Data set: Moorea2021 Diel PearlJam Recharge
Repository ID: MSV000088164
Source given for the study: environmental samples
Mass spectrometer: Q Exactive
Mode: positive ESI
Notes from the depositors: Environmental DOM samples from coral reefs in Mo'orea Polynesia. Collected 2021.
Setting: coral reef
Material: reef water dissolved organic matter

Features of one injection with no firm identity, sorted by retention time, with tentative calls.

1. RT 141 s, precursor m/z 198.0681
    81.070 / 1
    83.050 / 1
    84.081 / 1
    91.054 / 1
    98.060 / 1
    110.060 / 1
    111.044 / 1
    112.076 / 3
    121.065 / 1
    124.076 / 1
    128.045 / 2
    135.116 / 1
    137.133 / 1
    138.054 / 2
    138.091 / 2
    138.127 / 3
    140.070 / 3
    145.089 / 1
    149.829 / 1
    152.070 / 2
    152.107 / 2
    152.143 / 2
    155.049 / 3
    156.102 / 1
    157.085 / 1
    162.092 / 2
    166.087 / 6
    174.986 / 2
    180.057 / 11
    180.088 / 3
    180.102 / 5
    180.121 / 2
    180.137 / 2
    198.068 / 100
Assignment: Mass differences fit H2O to 180.057, HCl to 162.092. Low-mass fragments fit 138.091 C8H12NO+, 124.076 C7H10NO+, 121.065 C8H9O+, 112.076 C6H10NO+, 110.060 C6H8NO+, 98.060 C5H8NO+, 91.054 C7H7+, 84.081 C5H10N+, 83.050 C5H7O+, 81.070 C6H9+. No confident formula. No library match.

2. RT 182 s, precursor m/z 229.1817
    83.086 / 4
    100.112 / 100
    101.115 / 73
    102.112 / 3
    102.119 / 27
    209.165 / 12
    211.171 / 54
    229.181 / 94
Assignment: Tentative composition C12H23N2O2+. What was isolated is the M+2 isotope of that ion.

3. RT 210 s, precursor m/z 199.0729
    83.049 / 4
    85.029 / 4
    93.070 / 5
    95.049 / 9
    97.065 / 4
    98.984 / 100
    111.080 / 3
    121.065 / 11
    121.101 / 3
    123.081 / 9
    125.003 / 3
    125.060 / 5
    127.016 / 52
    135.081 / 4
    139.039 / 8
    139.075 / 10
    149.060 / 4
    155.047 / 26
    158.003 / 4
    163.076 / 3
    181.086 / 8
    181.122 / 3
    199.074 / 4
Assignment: Tentative composition C6H16O5P+. Likely class: Organic phosphoric acids and derivatives.
Annotated peaks: m/z 199.074 C6H16O5P+ (precursor) | m/z 155.047 C4H12O4P+ (loss of C2H4O) | m/z 127.016 C2H8O4P+ (loss of C4H8O) | m/z 98.984 H4O4P+ | m/z 97.065 C6H9O+ | m/z 95.049 C6H7O+
Structure candidates for C6H15O5P [M+H]+, most likely first: ethyl [(2R)-2-hydroxybutyl] hydrogen phosphate, CCOP(=O)(O)OCC(O)CC (0.15) | 1-ethoxyethyl ethyl hydrogen phosphate, CCOC(C)OP(=O)(O)OCC (0.03) | not listed (0.82)

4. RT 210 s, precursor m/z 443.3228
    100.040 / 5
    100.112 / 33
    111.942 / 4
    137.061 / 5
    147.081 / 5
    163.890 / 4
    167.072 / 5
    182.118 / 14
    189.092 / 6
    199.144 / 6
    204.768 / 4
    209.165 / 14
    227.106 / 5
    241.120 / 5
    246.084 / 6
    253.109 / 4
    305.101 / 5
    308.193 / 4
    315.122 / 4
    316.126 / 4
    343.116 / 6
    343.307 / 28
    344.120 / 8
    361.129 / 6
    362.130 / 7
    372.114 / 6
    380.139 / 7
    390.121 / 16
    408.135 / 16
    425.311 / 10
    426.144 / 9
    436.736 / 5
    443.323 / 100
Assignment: Low-mass fragments fit 100.112 C6H14N+, 100.040 C4H6NO2+. No confident formula. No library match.

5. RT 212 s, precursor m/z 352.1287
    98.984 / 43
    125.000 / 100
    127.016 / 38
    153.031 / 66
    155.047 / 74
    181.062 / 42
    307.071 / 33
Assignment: Mass differences fit C2H7N to 307.071. Tentative formulas, best first: C15H24NNaO5P+ 0.11. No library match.

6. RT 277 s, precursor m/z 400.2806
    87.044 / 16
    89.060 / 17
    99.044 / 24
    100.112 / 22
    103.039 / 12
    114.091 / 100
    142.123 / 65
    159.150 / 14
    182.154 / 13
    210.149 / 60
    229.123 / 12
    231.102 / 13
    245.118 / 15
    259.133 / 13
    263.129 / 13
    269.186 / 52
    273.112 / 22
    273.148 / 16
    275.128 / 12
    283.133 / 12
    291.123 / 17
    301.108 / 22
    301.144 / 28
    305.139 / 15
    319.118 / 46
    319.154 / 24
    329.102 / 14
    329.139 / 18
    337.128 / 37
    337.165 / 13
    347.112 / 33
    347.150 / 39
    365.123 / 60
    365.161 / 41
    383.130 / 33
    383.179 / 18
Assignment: Low-mass fragments fit 159.150 C8H19N2O+, 142.123 C8H16NO+, 114.091 C6H12NO+, 103.039 C4H7O3+, 100.112 C6H14N+, 99.044 C5H7O2+, 89.060 C4H9O2+, 87.044 C4H7O2+. No confident formula. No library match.

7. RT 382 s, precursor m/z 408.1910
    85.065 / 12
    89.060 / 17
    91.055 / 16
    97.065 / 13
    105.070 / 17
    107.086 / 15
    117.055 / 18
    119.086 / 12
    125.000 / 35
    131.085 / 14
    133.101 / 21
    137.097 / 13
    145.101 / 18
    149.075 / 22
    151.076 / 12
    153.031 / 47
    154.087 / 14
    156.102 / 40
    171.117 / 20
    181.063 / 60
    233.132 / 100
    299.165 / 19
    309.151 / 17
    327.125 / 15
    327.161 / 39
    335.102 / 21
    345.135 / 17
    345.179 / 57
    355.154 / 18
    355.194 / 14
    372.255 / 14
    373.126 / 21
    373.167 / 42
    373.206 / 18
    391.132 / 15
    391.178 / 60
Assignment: Low-mass fragments fit 171.117 C13H15+, 156.102 C8H14NO2+, 154.087 C8H12NO2+, 151.076 C9H11O2+, 145.101 C11H13+, 137.097 C9H13O+, 133.101 C10H13+, 131.085 C10H11+, 119.086 C9H11+, 117.055 C5H9O3+, 107.086 C8H11+, 105.070 C8H9+, 97.065 C6H9O+, 91.055 C7H7+, 89.060 C4H9O2+, 85.065 C5H9O+. No confident formula. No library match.

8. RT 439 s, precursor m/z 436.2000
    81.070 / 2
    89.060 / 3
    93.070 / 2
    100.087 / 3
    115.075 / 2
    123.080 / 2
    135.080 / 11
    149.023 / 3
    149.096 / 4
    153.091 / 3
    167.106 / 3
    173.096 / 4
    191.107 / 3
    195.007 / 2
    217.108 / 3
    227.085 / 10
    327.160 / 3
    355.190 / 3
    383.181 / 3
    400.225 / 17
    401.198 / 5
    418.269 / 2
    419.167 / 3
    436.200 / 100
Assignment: Low-mass fragments fit 149.096 C10H13O+, 149.023 C8H5O3+, 135.080 C9H11O+, 123.080 C8H11O+, 115.075 C6H11O2+, 100.087 C4H10N3+, 93.070 C7H9+, 89.060 C4H9O2+, 81.070 C6H9+. No confident formula. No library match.
